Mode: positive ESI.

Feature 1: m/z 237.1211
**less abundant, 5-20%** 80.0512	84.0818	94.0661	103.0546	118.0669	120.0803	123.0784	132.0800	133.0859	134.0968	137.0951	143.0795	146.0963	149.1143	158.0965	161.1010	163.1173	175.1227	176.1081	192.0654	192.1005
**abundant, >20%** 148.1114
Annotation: Small ions: 148.1114 C10H14N+, 137.0951 C9H13O+, 133.0859 C6H13O3+, 132.0800 C9H10N+, 120.0803 C8H10N+. Commonly read as 120.0803 (phenylalanine immonium), though other structures fit. Eluted at 0.7 min.

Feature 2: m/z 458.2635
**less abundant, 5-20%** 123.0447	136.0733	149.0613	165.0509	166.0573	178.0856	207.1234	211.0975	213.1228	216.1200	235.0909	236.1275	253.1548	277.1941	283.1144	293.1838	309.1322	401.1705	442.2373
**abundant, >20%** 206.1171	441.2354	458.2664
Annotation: Ion formula probably C25H36N3O5+. This scan alone may not settle the call. (p = 0.57). Eluted at 3.5 min.
Peaks:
- 178.0856 C10H12NO2+
- 206.1171 C12H16NO2+
- 213.1228 C10H17N2O3+
- 236.1275 C13H18NO3+
- 277.1941 C21H25+
- 293.1838 C16H25N2O3+
- 441.2354 C25H33N2O5+ (NH3 lost)
- 458.2664 precursor

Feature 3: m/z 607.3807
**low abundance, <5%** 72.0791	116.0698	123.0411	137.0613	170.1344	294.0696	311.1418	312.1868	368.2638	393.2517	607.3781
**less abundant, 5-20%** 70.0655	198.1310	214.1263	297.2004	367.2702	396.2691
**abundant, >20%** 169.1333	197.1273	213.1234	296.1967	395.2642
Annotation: Composition C30H51N6O7+; not identified further. Class: Polypeptides. (p = 1.00). Eluted at 3.6 min.
Peaks:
- 70.0655 C4H8N+
- 116.0698 C5H10NO2+
- 169.1333 C9H17N2O+
- 197.1273 C10H17N2O2+
- 311.1418 C23H19O+
- 395.2642 C20H35N4O4+
- 607.3781 precursor

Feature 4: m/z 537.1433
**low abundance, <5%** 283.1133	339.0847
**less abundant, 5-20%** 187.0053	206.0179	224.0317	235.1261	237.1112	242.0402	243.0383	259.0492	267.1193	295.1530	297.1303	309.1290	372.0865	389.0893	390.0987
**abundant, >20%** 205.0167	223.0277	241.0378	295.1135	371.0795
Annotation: Formula candidates: C26H25N4O7S+ (score 0.13, explains 100%). Eluted at 3.3 min.

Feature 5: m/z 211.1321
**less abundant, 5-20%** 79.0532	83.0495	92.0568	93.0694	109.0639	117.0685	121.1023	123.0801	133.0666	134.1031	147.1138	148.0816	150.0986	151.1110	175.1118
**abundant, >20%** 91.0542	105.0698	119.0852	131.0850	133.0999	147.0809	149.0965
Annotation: C12H19O3+; most likely C12H18O3 as [M+H]+. No structure assigned. (p = 0.75). Eluted at 3.6 min.
Ranked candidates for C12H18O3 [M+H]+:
- Jasmonic acid, CCC=CCC1C(=O)CCC1CC(=O)O, p=0.16
- other, p=0.84
Peaks:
- 79.0532 C6H7+
- 83.0495 C5H7O+
- 91.0542 C7H7+
- 93.0694 C7H9+
- 105.0698 C8H9+
- 109.0639 C7H9O+
- 117.0685 C9H9+ (C3H10O3 lost)
- 119.0852 C9H11+ (C3H8O3 lost)
- 131.0850 C10H11+ (C2H8O3 lost)
- 133.0999 C10H13+ (C2H6O3 lost)
- 151.1110 C10H15O+ (C2H4O2 lost)
- 175.1118 C12H15O+ (2 H2O lost)

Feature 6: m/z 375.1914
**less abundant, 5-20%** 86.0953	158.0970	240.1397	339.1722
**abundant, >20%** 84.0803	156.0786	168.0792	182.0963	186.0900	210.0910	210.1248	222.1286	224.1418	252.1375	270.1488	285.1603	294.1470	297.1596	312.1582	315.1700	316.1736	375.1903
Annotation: C20H27N2O5+; most likely C20H26N2O5 as [M+H]+. No structure assigned. (p = 0.86). Eluted at 3.5 min.
Peaks:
- 84.0803 C5H10N+
- 86.0953 C5H12N+
- 168.0792 C12H10N+
- 182.0963 C13H12N+
- 186.0900 C12H12NO+
- 210.0910 C14H12NO+
- 210.1248 C12H18O3+•
- 224.1418 C16H18N+
- 252.1375 C17H18NO+
- 294.1470 C19H20NO2+ (CH7NO3 lost)
- 312.1582 C19H22NO3+ (CH5NO2 lost)
- 315.1700 C18H23N2O3+ (C2H4O2 lost)
- 375.1903 precursor

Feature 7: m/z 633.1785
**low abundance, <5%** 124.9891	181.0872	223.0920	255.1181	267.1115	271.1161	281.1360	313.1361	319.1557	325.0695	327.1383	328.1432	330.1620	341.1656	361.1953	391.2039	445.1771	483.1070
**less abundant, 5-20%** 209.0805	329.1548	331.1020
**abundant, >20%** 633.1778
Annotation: Tentatively Hesperidin, COc1ccc(C2CC(=O)c3c(O)cc(OC4OC(COC5OC(C)C(O)C(O)C5O)C(O)C(O)C4O)cc3O2)cc1O or a related isomer (C28H34O15, [M+Na]+). (p = 0.56). Eluted at 4.1 min.
Ranked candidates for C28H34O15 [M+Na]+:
- Hesperidin, COc1ccc(C2CC(=O)c3c(O)cc(OC4OC(COC5OC(C)C(O)C(O)C5O)C(O)C(O)C4O)cc3O2)cc1O, p=0.34
- other, p=0.66
Peaks:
- 271.1161 C13H19O6+
- 281.1360 C15H21O5+
- 325.0695 C18H13O6+
- 328.1432 C23H20O2+•
- 329.1548 C14H26NaO7+
- 331.1020 C14H19O9+
- 483.1070 C19H24NaO13+
- 633.1778 precursor

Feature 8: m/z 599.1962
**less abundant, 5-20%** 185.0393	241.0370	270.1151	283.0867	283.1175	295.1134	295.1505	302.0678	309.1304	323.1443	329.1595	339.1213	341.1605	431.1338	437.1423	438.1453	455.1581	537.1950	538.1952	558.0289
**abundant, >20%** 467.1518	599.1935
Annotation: Precursor loses C5H8O4 to 467.1518, C6H10O5 to 437.1423. Eluted at 3.3 min.

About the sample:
Study organism: Homo sapiens
MS platform: maXis
Study design: A foodomics reference dataset profiling metabolites of many foods, beverages, feces and plasma by untargeted LC-MS/MS. Each run is a different food item, so there is no designed comparison between conditions.
Preparation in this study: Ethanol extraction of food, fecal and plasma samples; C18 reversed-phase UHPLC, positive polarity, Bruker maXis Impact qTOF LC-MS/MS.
Method: C18 RP-UHPLC, positive polarity, Bruker maXis Impact
Extract: ethanol
Title: CIAO C18-LC-MS/MS Positive Polarity
